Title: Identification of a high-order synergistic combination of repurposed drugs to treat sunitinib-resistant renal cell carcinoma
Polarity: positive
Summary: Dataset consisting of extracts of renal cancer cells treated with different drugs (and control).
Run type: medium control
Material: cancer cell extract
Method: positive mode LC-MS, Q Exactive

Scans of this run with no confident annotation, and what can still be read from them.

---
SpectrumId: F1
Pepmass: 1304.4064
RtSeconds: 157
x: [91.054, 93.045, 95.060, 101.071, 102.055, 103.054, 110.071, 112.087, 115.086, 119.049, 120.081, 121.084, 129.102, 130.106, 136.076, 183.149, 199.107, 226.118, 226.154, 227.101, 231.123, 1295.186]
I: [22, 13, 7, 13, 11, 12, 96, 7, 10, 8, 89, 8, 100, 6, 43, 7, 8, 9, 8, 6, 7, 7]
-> By mass alone: 136.076 C8H10NO+, 129.102 C6H13N2O+, 120.081 C8H10N+, 115.086 C5H11N2O+, 112.087 C5H10N3+, 110.071 C5H8N3+, 103.054 C8H7+, 102.055 C4H8NO2+, 101.071 C4H9N2O+, 95.060 C5H7N2+, 93.045 C5H5N2+, 91.054 C7H7+. Possible markers: 136.076 (tyrosine immonium), 120.081 (phenylalanine immonium), 110.071 (histidine immonium).

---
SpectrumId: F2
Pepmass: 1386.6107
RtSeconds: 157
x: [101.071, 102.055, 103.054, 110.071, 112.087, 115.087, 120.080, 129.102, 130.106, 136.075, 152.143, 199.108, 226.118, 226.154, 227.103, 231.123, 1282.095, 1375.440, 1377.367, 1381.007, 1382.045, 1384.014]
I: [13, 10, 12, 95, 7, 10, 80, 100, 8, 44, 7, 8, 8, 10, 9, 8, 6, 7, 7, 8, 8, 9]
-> By mass alone: 152.143 C10H18N+, 136.075 C8H10NO+, 129.102 C6H13N2O+, 120.080 C8H10N+, 115.087 C5H11N2O+, 112.087 C5H10N3+, 110.071 C5H8N3+, 103.054 C8H7+, 102.055 C4H8NO2+, 101.071 C4H9N2O+. Possible markers: 136.075 (tyrosine immonium), 120.080 (phenylalanine immonium), 110.071 (histidine immonium).

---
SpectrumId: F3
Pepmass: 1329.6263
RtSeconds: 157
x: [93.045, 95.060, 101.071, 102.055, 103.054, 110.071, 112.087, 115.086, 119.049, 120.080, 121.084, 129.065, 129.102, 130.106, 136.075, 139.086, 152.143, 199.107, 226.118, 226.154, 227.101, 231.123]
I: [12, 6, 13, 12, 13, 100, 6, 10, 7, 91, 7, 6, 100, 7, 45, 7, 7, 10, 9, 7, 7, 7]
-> By mass alone: 152.143 C10H18N+, 139.086 C7H11N2O+, 136.075 C8H10NO+, 129.102 C6H13N2O+, 129.065 C5H9N2O2+, 120.080 C8H10N+, 115.086 C5H11N2O+, 112.087 C5H10N3+, 110.071 C5H8N3+, 103.054 C8H7+, 102.055 C4H8NO2+, 101.071 C4H9N2O+, 95.060 C5H7N2+, 93.045 C5H5N2+. Possible markers: 136.075 (tyrosine immonium), 120.080 (phenylalanine immonium), 110.071 (histidine immonium).

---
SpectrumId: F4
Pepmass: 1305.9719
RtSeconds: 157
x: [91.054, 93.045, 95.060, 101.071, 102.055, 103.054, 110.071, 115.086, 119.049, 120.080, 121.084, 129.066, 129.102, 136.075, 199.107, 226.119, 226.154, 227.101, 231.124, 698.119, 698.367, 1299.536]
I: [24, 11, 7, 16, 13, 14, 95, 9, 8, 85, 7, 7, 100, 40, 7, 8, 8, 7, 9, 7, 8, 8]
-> By mass alone: 136.075 C8H10NO+, 129.102 C6H13N2O+, 129.066 C5H9N2O2+, 120.080 C8H10N+, 115.086 C5H11N2O+, 110.071 C5H8N3+, 103.054 C8H7+, 102.055 C4H8NO2+, 101.071 C4H9N2O+, 95.060 C5H7N2+, 93.045 C5H5N2+, 91.054 C7H7+. Possible markers: 136.075 (tyrosine immonium), 120.080 (phenylalanine immonium), 110.071 (histidine immonium).

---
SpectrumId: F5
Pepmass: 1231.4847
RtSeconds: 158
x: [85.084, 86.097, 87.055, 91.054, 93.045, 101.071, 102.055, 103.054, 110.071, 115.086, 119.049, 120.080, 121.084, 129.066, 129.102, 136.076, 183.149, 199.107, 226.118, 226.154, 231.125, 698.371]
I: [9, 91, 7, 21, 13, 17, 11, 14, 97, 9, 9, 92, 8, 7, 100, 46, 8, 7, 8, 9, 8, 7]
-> By mass alone: 136.076 C8H10NO+, 129.102 C6H13N2O+, 129.066 C5H9N2O2+, 120.080 C8H10N+, 115.086 C5H11N2O+, 110.071 C5H8N3+, 103.054 C8H7+, 102.055 C4H8NO2+, 101.071 C4H9N2O+, 93.045 C5H5N2+, 91.054 C7H7+, 87.055 C3H7N2O+, 86.097 C5H12N+. Possible markers: 136.076 (tyrosine immonium), 120.080 (phenylalanine immonium), 110.071 (histidine immonium).

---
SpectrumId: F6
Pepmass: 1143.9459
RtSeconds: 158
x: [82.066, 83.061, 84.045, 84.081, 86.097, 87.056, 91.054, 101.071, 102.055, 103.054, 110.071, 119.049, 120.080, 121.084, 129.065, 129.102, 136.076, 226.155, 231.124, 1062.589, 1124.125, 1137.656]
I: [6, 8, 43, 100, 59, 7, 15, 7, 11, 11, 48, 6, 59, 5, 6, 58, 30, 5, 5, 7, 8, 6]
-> By mass alone: 136.076 C8H10NO+, 129.102 C6H13N2O+, 129.065 C5H9N2O2+, 120.080 C8H10N+, 110.071 C5H8N3+, 103.054 C8H7+, 102.055 C4H8NO2+, 101.071 C4H9N2O+, 91.054 C7H7+, 87.056 C3H7N2O+, 86.097 C5H12N+, 84.081 C5H10N+, 84.045 C4H6NO+, 83.061 C4H7N2+, 82.066 C5H8N+. Possible markers: 136.076 (tyrosine immonium), 120.080 (phenylalanine immonium), 110.071 (histidine immonium).

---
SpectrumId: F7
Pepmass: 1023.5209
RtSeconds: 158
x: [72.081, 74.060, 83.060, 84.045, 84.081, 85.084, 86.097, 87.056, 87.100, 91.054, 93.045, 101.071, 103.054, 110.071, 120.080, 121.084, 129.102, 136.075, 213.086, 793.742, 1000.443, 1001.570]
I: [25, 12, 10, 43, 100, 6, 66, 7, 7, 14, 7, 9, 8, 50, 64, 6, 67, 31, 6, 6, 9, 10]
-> By mass alone: 136.075 C8H10NO+, 129.102 C6H13N2O+, 120.080 C8H10N+, 110.071 C5H8N3+, 103.054 C8H7+, 101.071 C4H9N2O+, 93.045 C5H5N2+, 91.054 C7H7+, 87.056 C3H7N2O+, 86.097 C5H12N+, 84.081 C5H10N+, 84.045 C4H6NO+, 83.060 C4H7N2+, 74.060 C3H8NO+, 72.081 C4H10N+. Possible markers: 136.075 (tyrosine immonium), 120.080 (phenylalanine immonium), 110.071 (histidine immonium).

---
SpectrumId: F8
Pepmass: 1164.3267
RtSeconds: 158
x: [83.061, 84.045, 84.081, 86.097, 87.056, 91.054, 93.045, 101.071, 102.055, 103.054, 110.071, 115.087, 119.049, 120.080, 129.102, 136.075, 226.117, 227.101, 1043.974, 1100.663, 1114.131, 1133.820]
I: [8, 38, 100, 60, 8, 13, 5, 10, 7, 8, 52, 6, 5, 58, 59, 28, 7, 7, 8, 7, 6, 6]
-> By mass alone: 136.075 C8H10NO+, 129.102 C6H13N2O+, 120.080 C8H10N+, 115.087 C5H11N2O+, 110.071 C5H8N3+, 103.054 C8H7+, 102.055 C4H8NO2+, 101.071 C4H9N2O+, 93.045 C5H5N2+, 91.054 C7H7+, 87.056 C3H7N2O+, 86.097 C5H12N+, 84.081 C5H10N+, 84.045 C4H6NO+, 83.061 C4H7N2+. Possible markers: 136.075 (tyrosine immonium), 120.080 (phenylalanine immonium), 110.071 (histidine immonium).

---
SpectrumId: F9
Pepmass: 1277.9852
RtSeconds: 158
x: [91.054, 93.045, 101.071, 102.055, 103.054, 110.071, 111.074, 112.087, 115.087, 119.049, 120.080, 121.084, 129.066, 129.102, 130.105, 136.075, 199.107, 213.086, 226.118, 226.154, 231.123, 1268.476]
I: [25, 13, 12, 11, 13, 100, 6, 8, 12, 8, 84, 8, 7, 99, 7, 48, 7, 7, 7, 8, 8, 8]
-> By mass alone: 136.075 C8H10NO+, 129.102 C6H13N2O+, 129.066 C5H9N2O2+, 120.080 C8H10N+, 115.087 C5H11N2O+, 112.087 C5H10N3+, 110.071 C5H8N3+, 103.054 C8H7+, 102.055 C4H8NO2+, 101.071 C4H9N2O+, 93.045 C5H5N2+, 91.054 C7H7+. Possible markers: 136.075 (tyrosine immonium), 120.080 (phenylalanine immonium), 110.071 (histidine immonium).

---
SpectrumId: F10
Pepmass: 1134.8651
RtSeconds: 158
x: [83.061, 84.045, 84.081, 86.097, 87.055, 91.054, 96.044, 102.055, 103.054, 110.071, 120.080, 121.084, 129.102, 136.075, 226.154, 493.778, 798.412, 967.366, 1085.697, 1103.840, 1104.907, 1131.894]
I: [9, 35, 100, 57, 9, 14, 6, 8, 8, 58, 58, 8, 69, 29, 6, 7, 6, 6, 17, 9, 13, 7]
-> By mass alone: 136.075 C8H10NO+, 129.102 C6H13N2O+, 120.080 C8H10N+, 110.071 C5H8N3+, 103.054 C8H7+, 102.055 C4H8NO2+, 96.044 C5H6NO+, 91.054 C7H7+, 87.055 C3H7N2O+, 86.097 C5H12N+, 84.081 C5H10N+, 84.045 C4H6NO+, 83.061 C4H7N2+. Possible markers: 136.075 (tyrosine immonium), 120.080 (phenylalanine immonium), 110.071 (histidine immonium).

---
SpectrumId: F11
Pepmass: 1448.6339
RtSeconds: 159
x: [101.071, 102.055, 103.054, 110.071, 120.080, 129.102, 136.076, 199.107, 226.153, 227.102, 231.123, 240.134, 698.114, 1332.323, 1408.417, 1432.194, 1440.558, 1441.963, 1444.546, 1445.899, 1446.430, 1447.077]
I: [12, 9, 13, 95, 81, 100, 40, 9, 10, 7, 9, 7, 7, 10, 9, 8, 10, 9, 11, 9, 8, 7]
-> By mass alone: 136.076 C8H10NO+, 129.102 C6H13N2O+, 120.080 C8H10N+, 110.071 C5H8N3+, 103.054 C8H7+, 102.055 C4H8NO2+, 101.071 C4H9N2O+. Possible markers: 136.076 (tyrosine immonium), 120.080 (phenylalanine immonium), 110.071 (histidine immonium).

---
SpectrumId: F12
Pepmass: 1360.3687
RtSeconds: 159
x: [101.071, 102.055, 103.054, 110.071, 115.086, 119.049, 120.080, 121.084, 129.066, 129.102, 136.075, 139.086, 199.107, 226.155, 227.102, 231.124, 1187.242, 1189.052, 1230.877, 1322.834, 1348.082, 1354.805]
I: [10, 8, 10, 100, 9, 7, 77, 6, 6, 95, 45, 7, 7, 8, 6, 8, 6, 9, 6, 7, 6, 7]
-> By mass alone: 139.086 C7H11N2O+, 136.075 C8H10NO+, 129.102 C6H13N2O+, 129.066 C5H9N2O2+, 120.080 C8H10N+, 115.086 C5H11N2O+, 110.071 C5H8N3+, 103.054 C8H7+, 102.055 C4H8NO2+, 101.071 C4H9N2O+. Possible markers: 136.075 (tyrosine immonium), 120.080 (phenylalanine immonium), 110.071 (histidine immonium).

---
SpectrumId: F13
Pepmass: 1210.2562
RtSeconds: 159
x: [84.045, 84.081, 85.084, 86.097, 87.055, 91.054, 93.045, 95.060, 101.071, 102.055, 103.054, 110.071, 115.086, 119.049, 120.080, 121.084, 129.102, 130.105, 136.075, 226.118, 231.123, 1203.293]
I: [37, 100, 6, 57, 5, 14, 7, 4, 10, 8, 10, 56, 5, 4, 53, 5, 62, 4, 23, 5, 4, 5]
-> By mass alone: 136.075 C8H10NO+, 129.102 C6H13N2O+, 120.080 C8H10N+, 115.086 C5H11N2O+, 110.071 C5H8N3+, 103.054 C8H7+, 102.055 C4H8NO2+, 101.071 C4H9N2O+, 93.045 C5H5N2+, 91.054 C7H7+, 87.055 C3H7N2O+, 86.097 C5H12N+, 84.081 C5H10N+, 84.045 C4H6NO+. Possible markers: 136.075 (tyrosine immonium), 120.080 (phenylalanine immonium), 110.071 (histidine immonium).

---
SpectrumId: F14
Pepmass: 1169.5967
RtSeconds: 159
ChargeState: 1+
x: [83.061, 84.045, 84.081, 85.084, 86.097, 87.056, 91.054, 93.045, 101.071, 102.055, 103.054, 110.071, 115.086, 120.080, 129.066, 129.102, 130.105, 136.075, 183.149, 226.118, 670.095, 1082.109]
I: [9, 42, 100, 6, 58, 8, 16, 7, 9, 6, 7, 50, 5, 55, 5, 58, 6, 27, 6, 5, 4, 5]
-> By mass alone: 136.075 C8H10NO+, 129.102 C6H13N2O+, 120.080 C8H10N+, 115.086 C5H11N2O+, 110.071 C5H8N3+, 103.054 C8H7+, 102.055 C4H8NO2+, 101.071 C4H9N2O+, 93.045 C5H5N2+, 91.054 C7H7+, 87.056 C3H7N2O+, 86.097 C5H12N+, 84.081 C5H10N+, 84.045 C4H6NO+, 83.061 C4H7N2+. Possible markers: 136.075 (tyrosine immonium), 120.080 (phenylalanine immonium), 110.071 (histidine immonium).

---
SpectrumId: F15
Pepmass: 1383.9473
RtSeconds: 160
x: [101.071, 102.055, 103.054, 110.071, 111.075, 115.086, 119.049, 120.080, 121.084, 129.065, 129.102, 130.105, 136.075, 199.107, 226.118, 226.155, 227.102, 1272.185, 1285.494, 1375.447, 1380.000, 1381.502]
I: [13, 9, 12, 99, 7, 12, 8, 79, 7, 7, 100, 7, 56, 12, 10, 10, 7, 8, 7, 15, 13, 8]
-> By mass alone: 136.075 C8H10NO+, 129.102 C6H13N2O+, 129.065 C5H9N2O2+, 120.080 C8H10N+, 115.086 C5H11N2O+, 110.071 C5H8N3+, 103.054 C8H7+, 102.055 C4H8NO2+, 101.071 C4H9N2O+. Possible markers: 136.075 (tyrosine immonium), 120.080 (phenylalanine immonium), 110.071 (histidine immonium).
